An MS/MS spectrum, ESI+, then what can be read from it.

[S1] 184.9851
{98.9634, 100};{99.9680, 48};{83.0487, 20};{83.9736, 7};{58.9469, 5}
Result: Reads as inorganic or metal-containing ion. A better scan would help confirm this. Estimated probability 0.78. Retention 34.6 min.

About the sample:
Sample origin: Nocardia sp.
Acquired on: 6530A Q-TOF LC/MS
Study design: Extracts of environmental Streptomyces and Nocardia actinobacterial isolates from Mexico were profiled by LC-MS/MS for natural products discovery. The design is a survey of isolates without treatment groups.
Strain: CC227C
Latitude and longitude as deposited: 26.59 N, 102.03 W
Dataset: Mexican Actinobacterial Isolates
Accession: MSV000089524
